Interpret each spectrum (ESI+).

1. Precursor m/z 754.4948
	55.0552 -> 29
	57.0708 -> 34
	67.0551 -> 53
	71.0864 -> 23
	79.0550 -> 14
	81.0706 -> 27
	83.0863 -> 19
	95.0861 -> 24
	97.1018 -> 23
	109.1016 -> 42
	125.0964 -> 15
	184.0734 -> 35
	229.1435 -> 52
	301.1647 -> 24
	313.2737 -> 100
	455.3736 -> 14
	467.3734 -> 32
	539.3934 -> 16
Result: Low-mass fragments fit 125.0964 C8H13O+, 109.1016 C8H13+, 97.1018 C7H13+, 95.0861 C7H11+, 83.0863 C6H11+, 81.0706 C6H9+, 79.0550 C6H7+. Formula: undetermined. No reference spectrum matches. Energy setting: 27.5.

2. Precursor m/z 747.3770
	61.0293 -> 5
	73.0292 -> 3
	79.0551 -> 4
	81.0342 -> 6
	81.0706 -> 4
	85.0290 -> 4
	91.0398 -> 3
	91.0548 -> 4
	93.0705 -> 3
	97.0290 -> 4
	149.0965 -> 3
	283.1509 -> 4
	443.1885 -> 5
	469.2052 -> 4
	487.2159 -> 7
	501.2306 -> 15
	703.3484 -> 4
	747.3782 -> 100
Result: C34H60NaO16+; most likely C34H60O16 as [M+Na]+. No structure assigned. Energy setting: 27.5.
Fragment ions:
  61.0293 = C2H5O2+
  73.0292 = C3H5O2+
  79.0551 = C6H7+
  81.0342 = C5H5O+
  81.0706 = C6H9+
  85.0290 = C4H5O2+
  91.0398 = C3H7O3+
  91.0548 = C7H7+
  93.0705 = C7H9+
  97.0290 = C5H5O2+
  149.0965 = C10H13O+
  469.2052 = C21H34NaO10+
  487.2159 = C21H36NaO11+
  747.3782 = C34H60NaO16+ precursor

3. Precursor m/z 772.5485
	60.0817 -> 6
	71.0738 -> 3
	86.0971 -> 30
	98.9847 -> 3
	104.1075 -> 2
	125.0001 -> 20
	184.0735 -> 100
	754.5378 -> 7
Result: Probably PC 34:3;O, C42H78NO9P, as [M+H]+. Energy setting: 27.5.
Fragment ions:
  60.0817 = C3H10N+
  86.0971 = C5H12N+
  125.0001 = C2H6O4P+
  184.0735 = C5H15NO4P+

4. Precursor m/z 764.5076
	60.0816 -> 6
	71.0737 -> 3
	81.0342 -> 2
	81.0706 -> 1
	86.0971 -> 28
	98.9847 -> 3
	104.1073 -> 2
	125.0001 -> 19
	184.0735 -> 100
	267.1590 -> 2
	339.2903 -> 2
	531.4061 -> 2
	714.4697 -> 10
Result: C39H75NO11P+; most likely C39H74NO11P as [M+H]+. No structure assigned. Energy setting: 27.5.
Fragment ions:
  60.0816 = C3H10N+
  86.0971 = C5H12N+
  125.0001 = C2H6O4P+
  184.0735 = C5H15NO4P+
Possible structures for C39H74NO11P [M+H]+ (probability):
  CCCCCCCOC(=O)CCCCCCC(=O)CCC(COP(=O)([O-])OCC[N+](C)(C)C)OC(=O)CCCCCCC(=O)OCCCCCCC, p=0.48
  none of these, p=0.52

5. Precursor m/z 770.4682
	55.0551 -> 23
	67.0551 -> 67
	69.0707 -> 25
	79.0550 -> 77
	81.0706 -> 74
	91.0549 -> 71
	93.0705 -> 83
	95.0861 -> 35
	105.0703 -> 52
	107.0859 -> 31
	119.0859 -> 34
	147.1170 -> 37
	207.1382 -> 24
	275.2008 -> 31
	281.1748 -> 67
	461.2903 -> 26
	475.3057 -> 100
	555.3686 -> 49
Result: Low-mass fragments fit 147.1170 C11H15+, 119.0859 C9H11+, 107.0859 C8H11+, 105.0703 C8H9+, 95.0861 C7H11+, 93.0705 C7H9+, 91.0549 C7H7+, 81.0706 C6H9+, 79.0550 C6H7+. Often a marker: 91.0549 (benzyl or tropylium); isomers are possible. Formula: undetermined. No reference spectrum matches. Energy setting: 27.5.

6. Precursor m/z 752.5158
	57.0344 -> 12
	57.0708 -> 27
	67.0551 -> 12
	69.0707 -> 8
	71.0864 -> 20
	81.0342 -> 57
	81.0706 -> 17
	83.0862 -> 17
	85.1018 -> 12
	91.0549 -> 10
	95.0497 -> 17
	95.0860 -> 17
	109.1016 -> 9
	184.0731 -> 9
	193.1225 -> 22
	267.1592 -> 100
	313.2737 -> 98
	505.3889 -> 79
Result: Low-mass fragments fit 109.1016 C8H13+, 95.0860 C7H11+, 95.0497 C6H7O+, 91.0549 C7H7+, 85.1018 C6H13+, 83.0862 C6H11+, 81.0706 C6H9+, 81.0342 C5H5O+. Formula: undetermined. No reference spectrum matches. Energy setting: 27.5.

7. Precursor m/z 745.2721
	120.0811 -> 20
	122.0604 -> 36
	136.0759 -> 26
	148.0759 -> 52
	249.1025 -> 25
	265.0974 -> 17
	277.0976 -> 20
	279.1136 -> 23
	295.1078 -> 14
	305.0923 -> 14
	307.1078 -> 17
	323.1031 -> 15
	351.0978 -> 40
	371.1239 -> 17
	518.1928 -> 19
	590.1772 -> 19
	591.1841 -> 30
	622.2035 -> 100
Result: Low-mass fragments fit 148.0759 C9H10NO+, 136.0759 C8H10NO+, 122.0604 C7H8NO+, 120.0811 C8H10N+. Often a marker: 136.0759 (tyrosine immonium), 120.0811 (phenylalanine immonium); isomers are possible. Formula: undetermined. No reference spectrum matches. Energy setting: 27.5.

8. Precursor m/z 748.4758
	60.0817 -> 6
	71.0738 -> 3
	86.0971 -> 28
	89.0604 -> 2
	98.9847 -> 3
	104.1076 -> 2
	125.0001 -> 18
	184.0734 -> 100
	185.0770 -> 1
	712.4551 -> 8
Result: A weak lead: PC 30:3;O3, C38H70NO11P, [M+H]+. Energy setting: 27.5.
Fragment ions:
  60.0817 = C3H10N+
  86.0971 = C5H12N+
  125.0001 = C2H6O4P+
  184.0734 = C5H15NO4P+
  712.4551 = C38H67NO9P+ (loss of 2 H2O)

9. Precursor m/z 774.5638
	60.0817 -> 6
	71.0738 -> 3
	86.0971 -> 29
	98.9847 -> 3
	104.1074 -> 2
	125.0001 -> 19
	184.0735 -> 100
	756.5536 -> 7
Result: C42H81NO9P+; most likely C42H80NO9P as [M+H]+. No structure assigned. Class: Glycerophospholipids. Energy setting: 27.5.
Fragment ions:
  60.0817 = C3H10N+
  86.0971 = C5H12N+
  125.0001 = C2H6O4P+
  184.0735 = C5H15NO4P+

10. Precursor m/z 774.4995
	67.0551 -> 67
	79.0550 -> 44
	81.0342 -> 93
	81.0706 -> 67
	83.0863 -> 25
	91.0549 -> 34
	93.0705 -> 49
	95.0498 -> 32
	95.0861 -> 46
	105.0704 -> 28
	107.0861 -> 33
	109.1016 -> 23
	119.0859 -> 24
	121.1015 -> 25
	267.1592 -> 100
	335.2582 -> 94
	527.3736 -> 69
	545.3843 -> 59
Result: Low-mass fragments fit 121.1015 C9H13+, 119.0859 C9H11+, 109.1016 C8H13+, 107.0861 C8H11+, 105.0704 C8H9+, 95.0861 C7H11+, 95.0498 C6H7O+, 93.0705 C7H9+, 91.0549 C7H7+, 83.0863 C6H11+, 81.0706 C6H9+, 81.0342 C5H5O+, 79.0550 C6H7+. Often a marker: 91.0549 (benzyl or tropylium); isomers are possible. Formula: undetermined. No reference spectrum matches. Energy setting: 27.5.

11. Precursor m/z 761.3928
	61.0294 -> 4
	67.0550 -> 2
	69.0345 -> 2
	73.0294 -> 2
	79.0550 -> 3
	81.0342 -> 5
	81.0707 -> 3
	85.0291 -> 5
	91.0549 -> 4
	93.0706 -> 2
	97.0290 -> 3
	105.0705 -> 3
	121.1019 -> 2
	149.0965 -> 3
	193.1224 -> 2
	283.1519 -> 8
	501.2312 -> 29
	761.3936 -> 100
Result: C35H62NaO16+; most likely C35H62O16 as [M+Na]+. No structure assigned. Energy setting: 27.5.
Fragment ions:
  61.0294 = C2H5O2+
  67.0550 = C5H7+
  69.0345 = C4H5O+
  73.0294 = C3H5O2+
  79.0550 = C6H7+
  81.0342 = C5H5O+
  81.0707 = C6H9+
  85.0291 = C4H5O2+
  91.0549 = C7H7+
  93.0706 = C7H9+
  97.0290 = C5H5O2+
  105.0705 = C8H9+
  121.1019 = C9H13+
  149.0965 = C10H13O+
  193.1224 = C12H17O2+
  283.1519 = C13H24NaO5+
  501.2312 = C22H38NaO11+
  761.3936 = C35H62NaO16+ precursor

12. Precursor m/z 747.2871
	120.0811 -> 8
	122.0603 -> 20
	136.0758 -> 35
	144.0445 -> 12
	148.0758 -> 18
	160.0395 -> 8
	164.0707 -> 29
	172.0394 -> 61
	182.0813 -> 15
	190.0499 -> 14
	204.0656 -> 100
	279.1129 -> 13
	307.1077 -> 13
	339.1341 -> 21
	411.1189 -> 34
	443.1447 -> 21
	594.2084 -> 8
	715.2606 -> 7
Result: Low-mass fragments fit 148.0758 C9H10NO+, 144.0445 C9H6NO+, 136.0758 C8H10NO+, 122.0603 C7H8NO+, 120.0811 C8H10N+. Often a marker: 136.0758 (tyrosine immonium); isomers are possible. Formula: undetermined. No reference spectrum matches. Energy setting: 27.5.

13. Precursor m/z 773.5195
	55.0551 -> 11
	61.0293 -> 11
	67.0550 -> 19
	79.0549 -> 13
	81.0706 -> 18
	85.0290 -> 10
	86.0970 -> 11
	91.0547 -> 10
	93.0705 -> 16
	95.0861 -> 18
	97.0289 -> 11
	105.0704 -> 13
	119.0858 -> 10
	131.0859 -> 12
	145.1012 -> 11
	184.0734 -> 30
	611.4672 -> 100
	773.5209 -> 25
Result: Mass differences fit C6H10O5 to 611.4672. Low-mass fragments fit 145.1012 C11H13+, 131.0859 C10H11+, 119.0858 C9H11+, 105.0704 C8H9+, 97.0289 C5H5O2+, 95.0861 C7H11+, 93.0705 C7H9+, 91.0547 C7H7+, 86.0970 C5H12N+, 85.0290 C4H5O2+, 81.0706 C6H9+, 79.0549 C6H7+. Formula: undetermined. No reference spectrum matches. Energy setting: 27.5.

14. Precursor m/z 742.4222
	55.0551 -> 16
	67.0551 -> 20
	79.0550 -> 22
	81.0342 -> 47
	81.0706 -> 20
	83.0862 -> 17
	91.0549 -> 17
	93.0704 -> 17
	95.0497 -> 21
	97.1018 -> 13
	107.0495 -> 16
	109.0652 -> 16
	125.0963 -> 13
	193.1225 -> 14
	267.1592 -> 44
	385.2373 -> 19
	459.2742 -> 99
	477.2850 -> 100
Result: Low-mass fragments fit 125.0963 C8H13O+, 109.0652 C7H9O+, 107.0495 C7H7O+, 97.1018 C7H13+, 95.0497 C6H7O+, 93.0704 C7H9+, 91.0549 C7H7+, 83.0862 C6H11+, 81.0706 C6H9+, 81.0342 C5H5O+, 79.0550 C6H7+. Often a marker: 91.0549 (benzyl or tropylium); isomers are possible. Formula: undetermined. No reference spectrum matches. Energy setting: 27.5.

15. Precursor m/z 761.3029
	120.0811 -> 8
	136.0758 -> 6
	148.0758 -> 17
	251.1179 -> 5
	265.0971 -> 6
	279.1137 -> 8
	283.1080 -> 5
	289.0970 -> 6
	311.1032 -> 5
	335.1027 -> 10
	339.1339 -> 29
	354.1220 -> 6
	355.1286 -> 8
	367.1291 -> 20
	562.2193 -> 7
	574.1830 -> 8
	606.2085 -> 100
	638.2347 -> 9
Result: Low-mass fragments fit 148.0758 C9H10NO+, 136.0758 C8H10NO+, 120.0811 C8H10N+. Formula: undetermined. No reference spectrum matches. Energy setting: 27.5.

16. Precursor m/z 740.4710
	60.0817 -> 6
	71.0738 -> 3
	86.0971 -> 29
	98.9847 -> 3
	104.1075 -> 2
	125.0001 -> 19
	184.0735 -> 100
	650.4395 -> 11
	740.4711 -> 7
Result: Low-mass fragments fit 86.0971 C5H12N+. Tentative formulas, best first: C36H71NO12P+ (87% of fragment height); C41H67NNaO9+ (87% of fragment height). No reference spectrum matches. Energy setting: 27.5.

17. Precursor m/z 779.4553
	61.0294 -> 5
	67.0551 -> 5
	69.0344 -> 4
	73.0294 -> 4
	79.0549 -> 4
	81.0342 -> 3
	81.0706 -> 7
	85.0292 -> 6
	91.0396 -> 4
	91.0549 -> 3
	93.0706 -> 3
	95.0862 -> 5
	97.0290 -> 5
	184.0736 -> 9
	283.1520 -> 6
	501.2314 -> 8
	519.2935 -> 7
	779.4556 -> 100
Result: Low-mass fragments fit 97.0290 C5H5O2+, 95.0862 C7H11+, 93.0706 C7H9+, 91.0549 C7H7+, 91.0396 C3H7O3+, 85.0292 C4H5O2+, 81.0706 C6H9+, 81.0342 C5H5O+, 79.0549 C6H7+. Often a marker: 91.0549 (benzyl or tropylium); isomers are possible. Formula: undetermined. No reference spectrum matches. Energy setting: 27.5.

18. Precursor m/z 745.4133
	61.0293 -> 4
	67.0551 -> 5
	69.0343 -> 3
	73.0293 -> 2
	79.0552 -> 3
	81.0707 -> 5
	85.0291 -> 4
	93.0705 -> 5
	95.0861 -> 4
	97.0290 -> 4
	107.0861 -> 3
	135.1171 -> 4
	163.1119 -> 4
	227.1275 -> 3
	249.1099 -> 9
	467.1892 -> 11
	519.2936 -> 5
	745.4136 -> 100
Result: C39H62NaO12+; most likely C39H62O12 as [M+Na]+. No structure assigned. Energy setting: 27.5.
Fragment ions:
  61.0293 = C2H5O2+
  67.0551 = C5H7+
  69.0343 = C4H5O+
  73.0293 = C3H5O2+
  79.0552 = C6H7+
  81.0707 = C6H9+
  85.0291 = C4H5O2+
  93.0705 = C7H9+
  95.0861 = C7H11+
  97.0290 = C5H5O2+
  107.0861 = C8H11+
  135.1171 = C10H15+
  163.1119 = C11H15O+
  249.1099 = C12H18NaO4+
  467.1892 = C21H32NaO10+
  519.2936 = C27H44NaO8+
  745.4136 = C39H62NaO12+ precursor

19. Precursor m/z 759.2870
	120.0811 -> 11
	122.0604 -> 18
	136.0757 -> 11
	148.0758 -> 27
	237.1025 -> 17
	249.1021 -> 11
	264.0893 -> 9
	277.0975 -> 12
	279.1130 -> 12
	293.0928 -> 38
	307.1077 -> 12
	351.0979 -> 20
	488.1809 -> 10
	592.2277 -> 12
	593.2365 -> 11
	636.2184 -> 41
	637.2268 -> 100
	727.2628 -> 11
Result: Mass differences fit CH4O to 727.2628. Low-mass fragments fit 148.0758 C9H10NO+, 136.0757 C8H10NO+, 122.0604 C7H8NO+, 120.0811 C8H10N+. Formula: undetermined. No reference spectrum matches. Energy setting: 27.5.

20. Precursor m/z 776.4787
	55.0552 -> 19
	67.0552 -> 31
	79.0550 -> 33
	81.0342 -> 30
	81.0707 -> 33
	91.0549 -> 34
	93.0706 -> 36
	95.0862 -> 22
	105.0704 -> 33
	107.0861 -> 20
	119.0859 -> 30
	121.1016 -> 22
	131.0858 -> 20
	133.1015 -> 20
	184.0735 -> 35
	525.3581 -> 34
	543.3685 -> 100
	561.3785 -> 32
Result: Low-mass fragments fit 133.1015 C10H13+, 131.0858 C10H11+, 121.1016 C9H13+, 119.0859 C9H11+, 107.0861 C8H11+, 105.0704 C8H9+, 95.0862 C7H11+, 93.0706 C7H9+, 91.0549 C7H7+, 81.0707 C6H9+, 81.0342 C5H5O+, 79.0550 C6H7+. Often a marker: 91.0549 (benzyl or tropylium); isomers are possible. Formula: undetermined. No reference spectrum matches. Energy setting: 27.5.

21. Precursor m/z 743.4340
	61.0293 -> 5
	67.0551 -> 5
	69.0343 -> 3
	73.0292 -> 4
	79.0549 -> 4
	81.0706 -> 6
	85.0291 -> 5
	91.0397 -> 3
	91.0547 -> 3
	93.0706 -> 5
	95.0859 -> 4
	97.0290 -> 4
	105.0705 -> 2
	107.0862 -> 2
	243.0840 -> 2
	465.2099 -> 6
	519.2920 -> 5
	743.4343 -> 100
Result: Low-mass fragments fit 107.0862 C8H11+, 105.0705 C8H9+, 97.0290 C5H5O2+, 95.0859 C7H11+, 93.0706 C7H9+, 91.0547 C7H7+, 91.0397 C3H7O3+, 85.0291 C4H5O2+, 81.0706 C6H9+, 79.0549 C6H7+. Often a marker: 91.0547 (benzyl or tropylium); isomers are possible. Formula: undetermined. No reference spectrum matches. Energy setting: 27.5.

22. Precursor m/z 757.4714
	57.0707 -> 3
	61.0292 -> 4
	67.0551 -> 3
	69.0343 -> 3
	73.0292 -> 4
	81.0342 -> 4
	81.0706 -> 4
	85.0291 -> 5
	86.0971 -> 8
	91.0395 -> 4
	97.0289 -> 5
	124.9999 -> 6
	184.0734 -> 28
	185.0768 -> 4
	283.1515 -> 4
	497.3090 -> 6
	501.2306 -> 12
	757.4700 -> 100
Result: Low-mass fragments fit 97.0289 C5H5O2+, 91.0395 C3H7O3+, 86.0971 C5H12N+, 85.0291 C4H5O2+, 81.0706 C6H9+, 81.0342 C5H5O+, 73.0292 C3H5O2+, 69.0343 C4H5O+. Formula: undetermined. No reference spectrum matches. Energy setting: 27.5.

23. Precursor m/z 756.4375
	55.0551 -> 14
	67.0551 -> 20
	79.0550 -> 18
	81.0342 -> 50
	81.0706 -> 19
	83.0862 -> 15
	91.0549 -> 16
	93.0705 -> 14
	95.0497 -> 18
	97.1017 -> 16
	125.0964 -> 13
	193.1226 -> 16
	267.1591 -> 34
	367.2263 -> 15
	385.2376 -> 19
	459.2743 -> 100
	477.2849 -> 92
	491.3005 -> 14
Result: Low-mass fragments fit 125.0964 C8H13O+, 97.1017 C7H13+, 95.0497 C6H7O+, 93.0705 C7H9+, 91.0549 C7H7+, 83.0862 C6H11+, 81.0706 C6H9+, 81.0342 C5H5O+, 79.0550 C6H7+. Often a marker: 91.0549 (benzyl or tropylium); isomers are possible. Formula: undetermined. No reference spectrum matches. Energy setting: 27.5.

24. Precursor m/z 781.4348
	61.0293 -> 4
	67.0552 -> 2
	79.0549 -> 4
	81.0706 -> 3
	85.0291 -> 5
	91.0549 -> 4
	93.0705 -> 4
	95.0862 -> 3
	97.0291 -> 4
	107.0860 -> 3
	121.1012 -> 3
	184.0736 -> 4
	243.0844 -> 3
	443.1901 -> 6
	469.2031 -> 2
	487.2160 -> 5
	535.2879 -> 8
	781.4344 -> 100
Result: Low-mass fragments fit 121.1012 C9H13+, 107.0860 C8H11+, 97.0291 C5H5O2+, 95.0862 C7H11+, 93.0705 C7H9+, 91.0549 C7H7+, 85.0291 C4H5O2+, 81.0706 C6H9+, 79.0549 C6H7+. Often a marker: 91.0549 (benzyl or tropylium); isomers are possible. Formula: undetermined. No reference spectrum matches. Energy setting: 27.5.

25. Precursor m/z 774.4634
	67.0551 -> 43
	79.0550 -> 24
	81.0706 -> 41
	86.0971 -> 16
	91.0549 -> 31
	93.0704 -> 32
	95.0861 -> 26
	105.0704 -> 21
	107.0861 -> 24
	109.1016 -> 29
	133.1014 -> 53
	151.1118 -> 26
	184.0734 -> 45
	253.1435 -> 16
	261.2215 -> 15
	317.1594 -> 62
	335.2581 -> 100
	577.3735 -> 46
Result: Low-mass fragments fit 151.1118 C10H15O+, 133.1014 C10H13+, 109.1016 C8H13+, 107.0861 C8H11+, 105.0704 C8H9+, 95.0861 C7H11+, 93.0704 C7H9+, 91.0549 C7H7+, 86.0971 C5H12N+, 81.0706 C6H9+, 79.0550 C6H7+. Often a marker: 91.0549 (benzyl or tropylium); isomers are possible. Formula: undetermined. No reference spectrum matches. Energy setting: 27.5.

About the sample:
Organism listed for the study: Canna indica
MS platform: Q Exactive
Study: Reference metabolome of Canna indica, several tissues, redundant spectra removed
